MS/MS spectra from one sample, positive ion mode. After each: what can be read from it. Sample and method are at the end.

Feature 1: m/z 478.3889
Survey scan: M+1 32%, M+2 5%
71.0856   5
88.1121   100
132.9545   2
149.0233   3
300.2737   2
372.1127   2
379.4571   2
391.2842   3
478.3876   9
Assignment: Ion formula probably C29H52NO4+. Eluted at 9.6 min. Collision energy 21.
Peak formulas, by exact mass: 71.0856 C5H11+ | 88.1121 C5H14N+ | 478.3876 precursor

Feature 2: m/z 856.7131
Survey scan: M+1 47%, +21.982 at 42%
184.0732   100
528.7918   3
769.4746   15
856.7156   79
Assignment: Likely formula C50H98NO7P ([M+H]+, ion C50H99NO7P+). A better scan would help confirm this. Eluted at 9.6 min. Collision energy 21.
Peak formulas, by exact mass: 184.0732 C5H15NO4P+ | 856.7156 precursor

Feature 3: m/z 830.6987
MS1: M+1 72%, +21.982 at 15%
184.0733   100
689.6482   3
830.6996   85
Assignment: Likely the lipid PC O-40:1 (C48H96NO7P, [M+H]+). Eluted at 9.6 min. Collision energy 21.
Peak formulas, by exact mass: 184.0733 C5H15NO4P+ | 830.6996 precursor

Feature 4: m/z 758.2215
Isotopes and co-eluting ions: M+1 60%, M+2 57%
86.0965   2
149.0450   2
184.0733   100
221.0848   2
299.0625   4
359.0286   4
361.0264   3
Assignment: Likely siloxane background ion. A better scan would help confirm this. Eluted at 9.8 min. Collision energy 21.

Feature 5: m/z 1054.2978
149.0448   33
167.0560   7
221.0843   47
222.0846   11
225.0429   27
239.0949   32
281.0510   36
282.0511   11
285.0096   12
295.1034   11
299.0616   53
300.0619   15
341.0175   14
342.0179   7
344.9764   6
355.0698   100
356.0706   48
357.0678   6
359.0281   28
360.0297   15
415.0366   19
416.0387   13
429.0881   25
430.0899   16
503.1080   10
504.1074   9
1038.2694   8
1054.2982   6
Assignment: Unassigned. Eluted at 9.8 min. Collision energy 21.

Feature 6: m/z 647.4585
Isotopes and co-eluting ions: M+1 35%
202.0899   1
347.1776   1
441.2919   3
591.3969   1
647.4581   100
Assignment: Tentatively Irgafos 168, CC(C)(C)c1ccc(OP(Oc2ccc(C(C)(C)C)cc2C(C)(C)C)Oc2ccc(C(C)(C)C)cc2C(C)(C)C)c(C(C)(C)C)c1 (C42H63O3P, [M+H]+). Likely class: Benzene and substituted derivatives. Eluted at 9.9 min. Collision energy 21.
Peak formulas, by exact mass: 347.1776 C20H28O3P+ | 591.3969 C38H56O3P+ loss of C4H8 | 647.4581 precursor
Ranked candidates for C42H63O3P [M+H]+: Irgafos 168, CC(C)(C)c1ccc(OP(Oc2ccc(C(C)(C)C)cc2C(C)(C)C)Oc2ccc(C(C)(C)C)cc2C(C)(C)C)c(C(C)(C)C)c1, p=0.51 | tris(2,5-dibutylphenyl) phosphite, CCCCc1ccc(CCCC)c(OP(Oc2cc(CCCC)ccc2CCCC)Oc2cc(CCCC)ccc2CCCC)c1, p=0.04 | something else, p=0.45

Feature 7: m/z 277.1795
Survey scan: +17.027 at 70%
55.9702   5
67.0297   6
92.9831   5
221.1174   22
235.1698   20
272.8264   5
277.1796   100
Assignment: Ion formula probably C17H25O3+. Eluted at 10.2 min. Collision energy 21.
Peak formulas, by exact mass: 221.1174 C13H17O3+ loss of C4H8 | 235.1698 C15H23O2+ loss of C2H2O | 277.1796 precursor

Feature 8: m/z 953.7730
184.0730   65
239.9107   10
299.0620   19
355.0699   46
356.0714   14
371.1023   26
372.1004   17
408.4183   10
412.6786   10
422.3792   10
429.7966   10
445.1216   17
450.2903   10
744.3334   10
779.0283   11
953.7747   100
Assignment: Likely siloxane background ion. A better scan would help confirm this. The spectrum may be mixed. Eluted at 10.2 min. Collision energy 21.

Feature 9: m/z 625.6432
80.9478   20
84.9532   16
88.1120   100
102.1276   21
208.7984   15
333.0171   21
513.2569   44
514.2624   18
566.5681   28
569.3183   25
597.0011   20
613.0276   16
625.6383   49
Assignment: Unassigned. Eluted at 10.3 min. Collision energy 21.

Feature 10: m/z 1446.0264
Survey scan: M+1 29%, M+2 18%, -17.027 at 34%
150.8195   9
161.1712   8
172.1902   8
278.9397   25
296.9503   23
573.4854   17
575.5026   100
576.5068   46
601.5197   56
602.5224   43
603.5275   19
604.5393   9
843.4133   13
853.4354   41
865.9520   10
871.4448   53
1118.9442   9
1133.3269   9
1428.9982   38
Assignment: The ion is C79H148NO17P2+. What was isolated is the M+1 isotope of that ion. Eluted at 10.3 min. Collision energy 21.

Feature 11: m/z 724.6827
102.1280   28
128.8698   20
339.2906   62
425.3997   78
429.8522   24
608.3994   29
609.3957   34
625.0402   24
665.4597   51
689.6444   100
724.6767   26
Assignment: Ion formula probably C45H90NO5+. The spectrum may be mixed. Eluted at 10.4 min. Collision energy 21.

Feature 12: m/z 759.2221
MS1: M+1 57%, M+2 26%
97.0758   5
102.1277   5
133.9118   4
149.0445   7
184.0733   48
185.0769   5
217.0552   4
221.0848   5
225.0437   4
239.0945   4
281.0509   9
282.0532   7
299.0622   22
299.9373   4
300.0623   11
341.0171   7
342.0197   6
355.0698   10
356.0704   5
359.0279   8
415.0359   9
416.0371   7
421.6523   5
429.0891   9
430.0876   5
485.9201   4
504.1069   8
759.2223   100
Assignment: Unassigned. Eluted at 10.4 min. Collision energy 21.

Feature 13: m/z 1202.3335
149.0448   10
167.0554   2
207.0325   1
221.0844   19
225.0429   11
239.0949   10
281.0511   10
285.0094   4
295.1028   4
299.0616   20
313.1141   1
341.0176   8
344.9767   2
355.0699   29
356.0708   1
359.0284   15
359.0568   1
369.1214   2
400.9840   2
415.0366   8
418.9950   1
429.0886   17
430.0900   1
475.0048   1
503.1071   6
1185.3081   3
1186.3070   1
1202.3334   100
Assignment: Mass differences fit NH3 to 1185.3081. Eluted at 10.4 min. Collision energy 21.

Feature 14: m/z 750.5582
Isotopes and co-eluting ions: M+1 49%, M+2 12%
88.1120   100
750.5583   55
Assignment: Tentative formulas, best first: C47H77NO4P+, score 0.28. Eluted at 10.5 min. Collision energy 21.

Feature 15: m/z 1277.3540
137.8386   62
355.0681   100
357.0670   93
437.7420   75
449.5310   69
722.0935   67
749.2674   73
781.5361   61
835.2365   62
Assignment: Likely siloxane background ion. A better scan would help confirm this. Eluted at 10.8 min. Collision energy 21.

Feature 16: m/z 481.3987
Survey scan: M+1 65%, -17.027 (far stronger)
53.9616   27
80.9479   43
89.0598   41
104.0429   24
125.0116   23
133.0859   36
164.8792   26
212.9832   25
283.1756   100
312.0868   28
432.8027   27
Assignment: Ion formula probably C28H53N2O4+. Another ion of the same compound would help confirm this. Eluted at 10.8 min. Collision energy 21.

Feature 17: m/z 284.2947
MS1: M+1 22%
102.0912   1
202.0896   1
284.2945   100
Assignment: Ion formula probably C18H38NO+. May be an in-source fragment. Eluted at 10.8 min. Collision energy 21.

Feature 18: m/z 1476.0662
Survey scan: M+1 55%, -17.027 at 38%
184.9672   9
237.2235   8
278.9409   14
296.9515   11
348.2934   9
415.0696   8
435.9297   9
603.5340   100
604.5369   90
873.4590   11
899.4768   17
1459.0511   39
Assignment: The ion is C81H154NO17P2+. What was isolated is the M+1 isotope of that ion. Eluted at 10.9 min. Collision energy 21.

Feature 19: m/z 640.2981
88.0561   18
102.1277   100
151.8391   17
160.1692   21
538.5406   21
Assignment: No confident match or formula. The spectrum may be mixed. Eluted at 10.9 min. Collision energy 21.

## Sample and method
Organism or sample type: Homo sapiens; human cytomegalovirus
Mass spectrometer: Thermo Orbitrap Exploris 240
Sample metadata: treatment: HCMV infection with vehicle (water); method: positive mode, reversed phase C18; time: 72 hours post infection; strain: primary human foreskin fibroblasts (HFF); material: cultured primary fibroblast cells; dna synthesis inhibtor: H20 Time
Data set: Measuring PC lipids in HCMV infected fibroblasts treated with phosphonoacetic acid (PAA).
